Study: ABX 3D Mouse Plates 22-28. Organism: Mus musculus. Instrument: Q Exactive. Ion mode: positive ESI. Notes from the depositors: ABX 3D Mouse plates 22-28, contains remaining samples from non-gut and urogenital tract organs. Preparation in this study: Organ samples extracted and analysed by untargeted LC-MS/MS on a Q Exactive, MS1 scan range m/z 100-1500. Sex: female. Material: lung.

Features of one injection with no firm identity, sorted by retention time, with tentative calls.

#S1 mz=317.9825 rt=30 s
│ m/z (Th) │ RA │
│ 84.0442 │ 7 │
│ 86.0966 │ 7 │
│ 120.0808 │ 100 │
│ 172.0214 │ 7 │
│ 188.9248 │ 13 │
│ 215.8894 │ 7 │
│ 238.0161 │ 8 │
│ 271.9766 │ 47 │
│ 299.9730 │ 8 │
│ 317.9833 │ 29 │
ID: Likely inorganic or metal-containing ion.

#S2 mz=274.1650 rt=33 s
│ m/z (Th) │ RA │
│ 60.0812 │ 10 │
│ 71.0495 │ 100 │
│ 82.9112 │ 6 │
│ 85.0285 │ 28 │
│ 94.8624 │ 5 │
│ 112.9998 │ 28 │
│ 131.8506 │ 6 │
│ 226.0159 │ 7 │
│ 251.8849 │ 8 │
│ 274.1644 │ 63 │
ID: Composition C13H24NO5+; not identified further. A better scan would help confirm this.
Peak assignments: 60.0812 C3H10N+; 71.0495 C4H7O+; 85.0285 C4H5O2+; 274.1644 C13H24NO5+ (precursor)

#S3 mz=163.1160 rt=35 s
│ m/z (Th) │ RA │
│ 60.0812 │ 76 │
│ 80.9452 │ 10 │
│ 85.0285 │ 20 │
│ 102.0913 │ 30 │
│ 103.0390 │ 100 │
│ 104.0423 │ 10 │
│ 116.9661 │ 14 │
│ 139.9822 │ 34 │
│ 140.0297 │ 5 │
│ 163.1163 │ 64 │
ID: Composition C7H16NO3+; not identified further. The selected precursor is its M+1 isotope peak.

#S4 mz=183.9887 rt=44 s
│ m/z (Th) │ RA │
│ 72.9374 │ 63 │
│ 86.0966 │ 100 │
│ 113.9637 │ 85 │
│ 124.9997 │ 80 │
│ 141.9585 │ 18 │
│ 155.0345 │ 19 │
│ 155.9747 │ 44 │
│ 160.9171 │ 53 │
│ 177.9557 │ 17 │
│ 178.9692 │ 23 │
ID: Likely inorganic or metal-containing ion.

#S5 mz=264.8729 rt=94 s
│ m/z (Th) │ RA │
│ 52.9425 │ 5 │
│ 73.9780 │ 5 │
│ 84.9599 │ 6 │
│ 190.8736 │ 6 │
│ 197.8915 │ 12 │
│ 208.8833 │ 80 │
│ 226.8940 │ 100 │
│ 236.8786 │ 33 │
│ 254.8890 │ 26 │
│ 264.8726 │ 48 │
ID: Likely inorganic or metal-containing ion.

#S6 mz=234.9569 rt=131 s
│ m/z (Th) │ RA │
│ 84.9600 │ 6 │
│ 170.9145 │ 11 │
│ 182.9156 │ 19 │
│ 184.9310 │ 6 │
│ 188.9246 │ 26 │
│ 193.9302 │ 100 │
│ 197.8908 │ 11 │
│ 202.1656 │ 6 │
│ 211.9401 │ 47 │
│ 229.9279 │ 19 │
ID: Likely inorganic or metal-containing ion.

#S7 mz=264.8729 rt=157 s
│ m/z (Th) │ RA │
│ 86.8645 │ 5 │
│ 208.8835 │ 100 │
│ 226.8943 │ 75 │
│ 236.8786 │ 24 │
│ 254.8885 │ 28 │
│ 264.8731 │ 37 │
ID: Likely inorganic or metal-containing ion.

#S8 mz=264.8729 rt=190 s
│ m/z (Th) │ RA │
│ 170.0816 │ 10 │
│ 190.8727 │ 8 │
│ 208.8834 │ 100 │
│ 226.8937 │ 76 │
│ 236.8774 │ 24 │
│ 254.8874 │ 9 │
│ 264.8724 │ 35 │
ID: Likely inorganic or metal-containing ion.

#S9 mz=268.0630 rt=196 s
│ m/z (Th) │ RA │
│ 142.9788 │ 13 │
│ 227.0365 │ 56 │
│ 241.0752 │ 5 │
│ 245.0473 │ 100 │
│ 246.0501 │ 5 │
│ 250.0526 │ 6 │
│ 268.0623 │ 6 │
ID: Probably not a sample metabolite as such: iron adduct ion, FeC11H18NO3+.

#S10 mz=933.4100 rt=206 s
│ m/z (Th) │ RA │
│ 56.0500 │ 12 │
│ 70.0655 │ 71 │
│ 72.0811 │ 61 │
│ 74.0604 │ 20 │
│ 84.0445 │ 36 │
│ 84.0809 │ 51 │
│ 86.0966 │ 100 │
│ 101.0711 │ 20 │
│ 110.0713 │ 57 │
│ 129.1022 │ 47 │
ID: Fragments with one fitting formula: 129.1022 C6H13N2O+, 110.0713 C5H8N3+, 101.0711 C4H9N2O+, 86.0966 C5H12N+, 84.0809 C5H10N+, 84.0445 C4H6NO+, 74.0604 C3H8NO+, 72.0811 C4H10N+, 70.0655 C4H8N+, 56.0500 C3H6N+.

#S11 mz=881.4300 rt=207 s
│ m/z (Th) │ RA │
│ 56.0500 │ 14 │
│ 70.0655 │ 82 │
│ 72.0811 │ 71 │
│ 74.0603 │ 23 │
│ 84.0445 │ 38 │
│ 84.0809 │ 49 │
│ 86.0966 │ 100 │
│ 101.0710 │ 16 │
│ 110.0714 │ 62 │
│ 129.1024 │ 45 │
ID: Fragments with one fitting formula: 129.1024 C6H13N2O+, 110.0714 C5H8N3+, 101.0710 C4H9N2O+, 86.0966 C5H12N+, 84.0809 C5H10N+, 84.0445 C4H6NO+, 74.0603 C3H8NO+, 72.0811 C4H10N+, 70.0655 C4H8N+, 56.0500 C3H6N+.

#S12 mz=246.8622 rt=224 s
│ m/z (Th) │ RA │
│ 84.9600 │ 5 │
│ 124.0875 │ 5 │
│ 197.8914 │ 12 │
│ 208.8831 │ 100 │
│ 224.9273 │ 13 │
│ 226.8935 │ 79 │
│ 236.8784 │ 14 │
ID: Likely inorganic or metal-containing ion.

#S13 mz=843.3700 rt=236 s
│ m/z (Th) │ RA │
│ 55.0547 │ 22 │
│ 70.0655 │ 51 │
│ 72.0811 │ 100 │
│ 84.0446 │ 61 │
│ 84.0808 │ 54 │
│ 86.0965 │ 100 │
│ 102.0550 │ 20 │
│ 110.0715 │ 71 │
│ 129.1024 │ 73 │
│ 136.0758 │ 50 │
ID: Fragments with one fitting formula: 136.0758 C8H10NO+, 129.1024 C6H13N2O+, 110.0715 C5H8N3+, 102.0550 C4H8NO2+, 86.0965 C5H12N+, 84.0808 C5H10N+, 84.0446 C4H6NO+, 72.0811 C4H10N+, 70.0655 C4H8N+, 55.0547 C4H7+.

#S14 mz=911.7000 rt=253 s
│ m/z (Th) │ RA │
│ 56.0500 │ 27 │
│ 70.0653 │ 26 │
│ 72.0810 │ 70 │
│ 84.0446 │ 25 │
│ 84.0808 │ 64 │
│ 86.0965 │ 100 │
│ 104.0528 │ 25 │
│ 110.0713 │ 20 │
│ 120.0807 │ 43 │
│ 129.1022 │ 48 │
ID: Fragments with one fitting formula: 129.1022 C6H13N2O+, 120.0807 C8H10N+, 110.0713 C5H8N3+, 86.0965 C5H12N+, 84.0808 C5H10N+, 84.0446 C4H6NO+, 72.0810 C4H10N+, 70.0653 C4H8N+, 56.0500 C3H6N+.

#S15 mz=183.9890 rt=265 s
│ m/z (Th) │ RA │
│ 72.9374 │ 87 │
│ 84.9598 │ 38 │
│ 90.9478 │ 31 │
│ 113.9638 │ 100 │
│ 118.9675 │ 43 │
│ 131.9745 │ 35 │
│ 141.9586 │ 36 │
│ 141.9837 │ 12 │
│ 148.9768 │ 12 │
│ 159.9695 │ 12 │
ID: Likely inorganic or metal-containing ion.

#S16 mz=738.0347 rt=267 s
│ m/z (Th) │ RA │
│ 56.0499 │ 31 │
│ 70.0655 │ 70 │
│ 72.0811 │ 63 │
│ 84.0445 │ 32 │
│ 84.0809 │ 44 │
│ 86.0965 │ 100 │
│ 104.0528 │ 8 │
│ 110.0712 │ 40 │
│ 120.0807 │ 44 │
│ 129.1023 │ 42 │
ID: Fragments with one fitting formula: 129.1023 C6H13N2O+, 120.0807 C8H10N+, 110.0712 C5H8N3+, 86.0965 C5H12N+, 84.0809 C5H10N+, 84.0445 C4H6NO+, 72.0811 C4H10N+, 70.0655 C4H8N+, 56.0499 C3H6N+.

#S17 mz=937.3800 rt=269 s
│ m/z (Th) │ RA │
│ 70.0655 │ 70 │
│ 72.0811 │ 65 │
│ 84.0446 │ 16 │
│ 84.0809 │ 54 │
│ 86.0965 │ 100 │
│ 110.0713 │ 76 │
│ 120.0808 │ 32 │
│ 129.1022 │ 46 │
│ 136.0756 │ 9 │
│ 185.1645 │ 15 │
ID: Fragments with one fitting formula: 136.0756 C8H10NO+, 129.1022 C6H13N2O+, 120.0808 C8H10N+, 110.0713 C5H8N3+, 86.0965 C5H12N+, 84.0809 C5H10N+, 84.0446 C4H6NO+, 72.0811 C4H10N+, 70.0655 C4H8N+.

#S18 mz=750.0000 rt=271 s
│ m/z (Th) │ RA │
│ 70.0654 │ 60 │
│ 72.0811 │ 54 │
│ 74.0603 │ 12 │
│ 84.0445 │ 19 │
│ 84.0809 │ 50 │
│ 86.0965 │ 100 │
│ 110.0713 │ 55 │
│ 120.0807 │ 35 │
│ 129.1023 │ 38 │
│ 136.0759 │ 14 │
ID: Fragments with one fitting formula: 136.0759 C8H10NO+, 129.1023 C6H13N2O+, 120.0807 C8H10N+, 110.0713 C5H8N3+, 86.0965 C5H12N+, 84.0809 C5H10N+, 84.0445 C4H6NO+, 74.0603 C3H8NO+, 72.0811 C4H10N+, 70.0654 C4H8N+.

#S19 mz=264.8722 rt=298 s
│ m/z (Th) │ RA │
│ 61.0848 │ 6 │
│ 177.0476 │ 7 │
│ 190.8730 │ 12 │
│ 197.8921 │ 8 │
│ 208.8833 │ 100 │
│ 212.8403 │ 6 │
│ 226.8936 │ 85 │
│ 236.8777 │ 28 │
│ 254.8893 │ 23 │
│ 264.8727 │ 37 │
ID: Likely inorganic or metal-containing ion.

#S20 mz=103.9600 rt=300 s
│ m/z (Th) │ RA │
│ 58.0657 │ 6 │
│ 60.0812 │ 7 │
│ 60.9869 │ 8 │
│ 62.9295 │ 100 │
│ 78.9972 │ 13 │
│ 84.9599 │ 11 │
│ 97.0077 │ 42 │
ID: Likely inorganic or metal-containing ion.

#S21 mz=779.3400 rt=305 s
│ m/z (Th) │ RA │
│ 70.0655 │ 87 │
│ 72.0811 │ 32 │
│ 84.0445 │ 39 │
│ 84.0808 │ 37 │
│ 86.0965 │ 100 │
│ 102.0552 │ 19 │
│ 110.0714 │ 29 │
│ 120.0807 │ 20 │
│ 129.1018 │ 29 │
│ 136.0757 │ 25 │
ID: Fragments with one fitting formula: 136.0757 C8H10NO+, 120.0807 C8H10N+, 110.0714 C5H8N3+, 102.0552 C4H8NO2+, 86.0965 C5H12N+, 84.0808 C5H10N+, 84.0445 C4H6NO+, 72.0811 C4H10N+, 70.0655 C4H8N+.

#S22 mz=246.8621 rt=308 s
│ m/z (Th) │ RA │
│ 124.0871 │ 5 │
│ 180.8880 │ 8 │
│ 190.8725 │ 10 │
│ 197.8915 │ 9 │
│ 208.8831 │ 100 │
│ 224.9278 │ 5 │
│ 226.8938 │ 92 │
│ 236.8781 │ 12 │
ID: Likely inorganic or metal-containing ion.

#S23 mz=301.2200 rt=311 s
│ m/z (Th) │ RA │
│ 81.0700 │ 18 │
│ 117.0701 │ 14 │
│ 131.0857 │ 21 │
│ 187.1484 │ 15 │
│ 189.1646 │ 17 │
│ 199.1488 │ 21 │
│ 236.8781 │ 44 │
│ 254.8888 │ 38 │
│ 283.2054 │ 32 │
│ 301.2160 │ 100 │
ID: Fragments with one fitting formula: 81.0700 C6H9+.

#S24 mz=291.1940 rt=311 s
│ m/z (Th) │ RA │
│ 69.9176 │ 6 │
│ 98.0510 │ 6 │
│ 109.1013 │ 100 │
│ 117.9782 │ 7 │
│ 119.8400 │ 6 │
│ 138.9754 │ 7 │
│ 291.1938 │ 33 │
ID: Tentative composition C18H27O3+. A better scan would help confirm this.
Peak assignments: 109.1013 C8H13+; 291.1938 C18H27O3+ (precursor)

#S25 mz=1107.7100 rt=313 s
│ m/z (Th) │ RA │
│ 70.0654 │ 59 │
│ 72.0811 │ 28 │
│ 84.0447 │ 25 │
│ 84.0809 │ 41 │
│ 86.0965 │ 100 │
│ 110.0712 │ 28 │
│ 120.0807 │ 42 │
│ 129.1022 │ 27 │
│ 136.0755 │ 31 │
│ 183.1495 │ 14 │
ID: Fragments with one fitting formula: 136.0755 C8H10NO+, 129.1022 C6H13N2O+, 120.0807 C8H10N+, 110.0712 C5H8N3+, 86.0965 C5H12N+, 84.0809 C5H10N+, 84.0447 C4H6NO+, 72.0811 C4H10N+, 70.0654 C4H8N+.

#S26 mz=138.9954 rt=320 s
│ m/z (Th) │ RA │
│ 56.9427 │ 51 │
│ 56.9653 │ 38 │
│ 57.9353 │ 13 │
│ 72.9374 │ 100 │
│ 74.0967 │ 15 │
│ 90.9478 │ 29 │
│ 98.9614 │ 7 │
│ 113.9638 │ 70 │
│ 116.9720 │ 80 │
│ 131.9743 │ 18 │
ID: Likely inorganic or metal-containing ion.

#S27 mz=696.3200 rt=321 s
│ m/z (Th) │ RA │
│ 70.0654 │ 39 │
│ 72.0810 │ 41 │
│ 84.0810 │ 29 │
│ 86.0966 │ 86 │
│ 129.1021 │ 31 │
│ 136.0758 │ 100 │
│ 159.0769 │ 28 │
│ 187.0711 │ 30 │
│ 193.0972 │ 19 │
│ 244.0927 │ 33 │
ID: Fragments with one fitting formula: 159.0769 C6H11N2O3+, 136.0758 C8H10NO+, 129.1021 C6H13N2O+, 86.0966 C5H12N+, 84.0810 C5H10N+, 72.0810 C4H10N+, 70.0654 C4H8N+.

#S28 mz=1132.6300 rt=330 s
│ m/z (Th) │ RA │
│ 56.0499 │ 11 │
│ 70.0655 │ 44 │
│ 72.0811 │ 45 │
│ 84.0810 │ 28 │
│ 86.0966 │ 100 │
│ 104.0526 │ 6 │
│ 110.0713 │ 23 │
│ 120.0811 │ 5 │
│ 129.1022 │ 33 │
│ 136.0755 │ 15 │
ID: Fragments with one fitting formula: 136.0755 C8H10NO+, 129.1022 C6H13N2O+, 120.0811 C8H10N+, 110.0713 C5H8N3+, 86.0966 C5H12N+, 84.0810 C5H10N+, 72.0811 C4H10N+, 70.0655 C4H8N+, 56.0499 C3H6N+.

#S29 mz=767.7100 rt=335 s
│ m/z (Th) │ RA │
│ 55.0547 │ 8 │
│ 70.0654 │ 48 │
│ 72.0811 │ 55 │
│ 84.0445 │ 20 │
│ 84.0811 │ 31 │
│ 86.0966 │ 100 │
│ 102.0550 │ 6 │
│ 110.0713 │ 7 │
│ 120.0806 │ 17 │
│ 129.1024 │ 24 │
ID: Fragments with one fitting formula: 129.1024 C6H13N2O+, 120.0806 C8H10N+, 110.0713 C5H8N3+, 102.0550 C4H8NO2+, 86.0966 C5H12N+, 84.0811 C5H10N+, 84.0445 C4H6NO+, 72.0811 C4H10N+, 70.0654 C4H8N+, 55.0547 C4H7+.

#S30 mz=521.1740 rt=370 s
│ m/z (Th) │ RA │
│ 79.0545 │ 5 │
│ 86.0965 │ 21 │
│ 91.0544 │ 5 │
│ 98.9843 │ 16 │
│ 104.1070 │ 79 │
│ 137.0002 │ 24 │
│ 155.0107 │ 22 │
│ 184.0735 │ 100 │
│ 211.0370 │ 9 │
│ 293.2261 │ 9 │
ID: Formula candidates: C18H34ClN2O13+, score 0.10. Fragments with one fitting formula: 104.1070 C5H14NO+, 86.0965 C5H12N+.

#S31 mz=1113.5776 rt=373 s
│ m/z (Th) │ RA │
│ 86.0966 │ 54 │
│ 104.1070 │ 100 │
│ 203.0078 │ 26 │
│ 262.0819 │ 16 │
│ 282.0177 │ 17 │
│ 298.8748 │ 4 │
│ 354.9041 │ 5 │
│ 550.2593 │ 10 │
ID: Fragments with one fitting formula: 104.1070 C5H14NO+, 86.0966 C5H12N+.

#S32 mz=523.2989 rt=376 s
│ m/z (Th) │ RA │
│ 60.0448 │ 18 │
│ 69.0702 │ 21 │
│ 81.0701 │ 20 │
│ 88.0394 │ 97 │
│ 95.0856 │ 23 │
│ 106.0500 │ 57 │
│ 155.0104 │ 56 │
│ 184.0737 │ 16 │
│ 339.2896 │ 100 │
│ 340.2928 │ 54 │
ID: Formula candidates: C25H44N2NaO8+, score 0.22. Fragments with one fitting formula: 106.0500 C3H8NO3+, 95.0856 C7H11+, 88.0394 C3H6NO2+, 81.0701 C6H9+, 69.0702 C5H9+, 60.0448 C2H6NO+.

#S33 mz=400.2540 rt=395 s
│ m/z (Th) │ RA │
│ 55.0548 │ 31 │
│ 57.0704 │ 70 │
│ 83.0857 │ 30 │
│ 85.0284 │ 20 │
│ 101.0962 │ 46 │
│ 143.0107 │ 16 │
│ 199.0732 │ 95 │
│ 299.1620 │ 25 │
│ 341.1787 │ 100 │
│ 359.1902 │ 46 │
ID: Tentative composition C18H40O7P+. The selected precursor is its M+1 isotope peak.

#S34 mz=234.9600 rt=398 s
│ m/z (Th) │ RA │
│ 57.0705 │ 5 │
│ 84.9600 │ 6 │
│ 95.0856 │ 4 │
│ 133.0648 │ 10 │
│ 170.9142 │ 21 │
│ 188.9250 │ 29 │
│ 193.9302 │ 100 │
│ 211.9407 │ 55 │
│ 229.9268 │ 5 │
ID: Likely inorganic or metal-containing ion.
